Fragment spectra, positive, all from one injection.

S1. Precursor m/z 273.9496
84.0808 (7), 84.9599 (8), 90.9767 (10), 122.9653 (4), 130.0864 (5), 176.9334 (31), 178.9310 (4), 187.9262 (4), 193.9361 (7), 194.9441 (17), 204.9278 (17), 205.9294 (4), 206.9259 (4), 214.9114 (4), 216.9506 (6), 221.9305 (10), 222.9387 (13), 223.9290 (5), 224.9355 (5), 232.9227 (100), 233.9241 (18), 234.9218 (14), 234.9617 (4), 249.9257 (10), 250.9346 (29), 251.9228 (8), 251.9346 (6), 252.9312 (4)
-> Likely inorganic or metal-containing ion. Confidence 0.80. Elutes at 12 s.

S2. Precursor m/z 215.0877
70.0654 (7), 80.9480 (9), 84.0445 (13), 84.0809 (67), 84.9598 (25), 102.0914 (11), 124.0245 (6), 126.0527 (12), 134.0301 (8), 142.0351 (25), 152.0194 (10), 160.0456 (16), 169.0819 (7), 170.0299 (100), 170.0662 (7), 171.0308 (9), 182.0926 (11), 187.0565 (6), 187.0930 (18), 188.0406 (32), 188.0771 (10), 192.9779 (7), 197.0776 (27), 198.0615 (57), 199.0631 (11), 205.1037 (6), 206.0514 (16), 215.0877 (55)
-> Mass differences fit NH3 to 198.0615, H2O to 197.0776, CO to 187.0930, C2H7N to 170.0299. Elutes at 13 s.

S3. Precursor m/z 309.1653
81.0336 (18, C5H5O+), 84.0809 (100, C5H10N+), 85.0285 (10, C4H5O2+), 90.9767 (16), 97.0285 (15, C5H5O2+), 106.9507 (62), 110.0602 (15, C6H8NO+ loss of C6H17NO6), 112.8958 (28), 120.9664 (18), 127.0392 (10, C6H7O3+ loss of C6H18N2O4), 128.0708 (76, C6H10NO2+ loss of C6H15NO5), 130.0501 (16, C5H8NO3+ loss of C7H17NO4), 130.0865 (46, C6H12NO2+ loss of C6H13NO5), 147.1130 (15, C6H15N2O2+ loss of C6H10O5), 148.0606 (22, C5H10NO4+ loss of C7H15NO3), 174.9382 (23), 188.9415 (11), 208.0606 (10), 225.1234 (72, C11H17N2O3+ loss of CH8O4), 226.0711 (26), 226.1268 (10), 250.0472 (11), 251.0423 (10), 273.1445 (42, C12H21N2O5+ loss of 2 H2O), 274.0921 (23), 291.1551 (32, C12H23N2O6+ loss of H2O), 292.1026 (54), 309.1657 (38, C12H25N2O7+ precursor)
-> [M+H]+ of C12H24N2O7; a weak lead is fructosyl-lysine, NC(CCCCNCC(=O)C(O)C(O)C(O)CO)C(=O)O or something close to it. Confidence 0.70. Elutes at 14 s.
Candidates for C12H24N2O7 [M+H]+, with the chance of each: fructosyl-lysine, NC(CCCCNCC(=O)C(O)C(O)C(O)CO)C(=O)O, p=0.44; NC(CCCCNC1(CO)OC(CO)C(O)C1O)C(=O)O, p=0.05; NC(CCCCNCC1(O)OCC(O)C(O)C1O)C(=O)O, p=0.04; NCCCCC(NCC1(O)OC(CO)C(O)C1O)C(=O)O, p=0.04; NCCCCC(NCC(=O)C(O)C(O)C(O)CO)C(=O)O, p=0.03; other, p=0.40

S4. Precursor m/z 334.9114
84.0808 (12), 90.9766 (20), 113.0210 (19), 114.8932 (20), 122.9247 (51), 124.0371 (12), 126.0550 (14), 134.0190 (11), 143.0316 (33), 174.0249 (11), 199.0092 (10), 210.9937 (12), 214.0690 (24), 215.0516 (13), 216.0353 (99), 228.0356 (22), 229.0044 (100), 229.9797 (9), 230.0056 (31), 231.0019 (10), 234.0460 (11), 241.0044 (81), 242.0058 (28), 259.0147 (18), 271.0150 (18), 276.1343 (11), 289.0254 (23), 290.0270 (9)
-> Likely inorganic or metal-containing ion. This scan alone may not settle the call. Confidence 0.78. Elutes at 14 s.

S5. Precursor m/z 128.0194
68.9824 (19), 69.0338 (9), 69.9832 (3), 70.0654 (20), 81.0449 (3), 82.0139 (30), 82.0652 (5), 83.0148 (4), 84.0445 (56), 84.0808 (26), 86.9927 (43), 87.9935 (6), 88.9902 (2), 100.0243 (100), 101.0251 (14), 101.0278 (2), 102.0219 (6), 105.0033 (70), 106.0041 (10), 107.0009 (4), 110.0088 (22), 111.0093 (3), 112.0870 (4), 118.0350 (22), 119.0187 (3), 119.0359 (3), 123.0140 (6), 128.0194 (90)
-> Probably not a sample metabolite as such: magnesium adduct ion, MgC3H6NO3+. Confidence 0.73. Elutes at 14 s.

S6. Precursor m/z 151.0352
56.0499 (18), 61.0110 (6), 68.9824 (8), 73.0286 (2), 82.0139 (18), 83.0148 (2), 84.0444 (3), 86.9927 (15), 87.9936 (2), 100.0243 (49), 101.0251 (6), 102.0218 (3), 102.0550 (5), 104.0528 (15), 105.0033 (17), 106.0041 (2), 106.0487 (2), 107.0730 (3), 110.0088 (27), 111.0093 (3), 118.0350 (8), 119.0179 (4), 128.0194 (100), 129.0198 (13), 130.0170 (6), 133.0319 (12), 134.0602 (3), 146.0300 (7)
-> Probably not a sample metabolite as such: magnesium adduct ion, MgC5H7N2O2+. This scan alone may not settle the call. Confidence 0.77. Elutes at 15 s.

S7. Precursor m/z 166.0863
56.0500 (1, C3H6N+ loss of C6H6O2), 72.0811 (2), 73.0287 (1), 74.0239 (4, C2H4NO2+ loss of C7H8), 75.0266 (1), 80.0496 (4, C5H6N+ loss of C4H6O2), 84.9598 (17), 87.0441 (4, C4H7O2+ loss of C5H5N), 96.0444 (9, C5H6NO+ loss of C4H6O), 102.0550 (1, C4H8NO2+ loss of C5H4), 102.9703 (3), 103.0390 (1), 108.0446 (1, C6H6NO+ loss of C3H6O), 120.0809 (4, C8H10N+ loss of CH2O2), 121.0762 (1), 121.0887 (3, C8H11N+•), 122.0602 (2, C7H8NO+ loss of C2H4O), 123.0443 (1, C7H7O2+ loss of C2H5N), 123.0679 (1), 125.9864 (1), 139.0983 (1), 143.9968 (1), 144.9977 (2), 148.0759 (5, C9H10NO+ loss of H2O), 149.0272 (1), 150.0551 (17, C8H8NO2+ loss of CH4), 151.0631 (1), 166.0864 (100, C9H12NO2+ precursor)
-> C9H12NO2+; most likely C9H11NO2 as [M+H]+. No structure assigned. Confidence 0.74. Elutes at 18 s.
Candidates for C9H11NO2 [M+H]+, with the chance of each: 4-(Dimethylamino)benzoic acid, CN(C)c1ccc(C(=O)O)cc1, p=0.17; other, p=0.83

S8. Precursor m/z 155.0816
70.0654 (5, C4H8N+ loss of C3H3NO2), 72.9374 (7), 79.0214 (21), 82.0653 (3, C5H8N+ loss of C2H3NO2), 83.0493 (3, C5H7O+ loss of C2H4N2O), 86.0600 (2, C4H8NO+ loss of C3H3NO), 95.0491 (2, C6H7O+ loss of CH4N2O), 95.0604 (11, C5H7N2+ loss of C2H4O2), 96.0444 (7, C5H6NO+ loss of C2H5NO), 97.0285 (3, C5H5O2+ loss of C2H6N2), 97.0648 (2), 109.0761 (10, C6H9N2+ loss of CH2O2), 110.0602 (11, C6H8NO+ loss of CH3NO), 110.0714 (18), 110.0966 (5), 111.0441 (3, C6H7O2+ loss of CH4N2), 111.0918 (3, C6H11N2+ loss of CO2), 113.9638 (16), 126.0551 (3, C6H8NO2+ loss of CH3N), 131.9746 (5), 132.9585 (4), 136.0759 (6), 137.0712 (44, C7H9N2O+ loss of H2O), 138.0552 (15, C7H8NO2+ loss of NH3), 138.0746 (3), 138.0916 (5), 139.0756 (3), 155.0816 (100, C7H11N2O2+ precursor)
-> C7H11N2O2+; most likely C7H10N2O2 as [M+H]+. No structure assigned. This scan alone may not settle the call. Confidence 0.88. Elutes at 18 s.

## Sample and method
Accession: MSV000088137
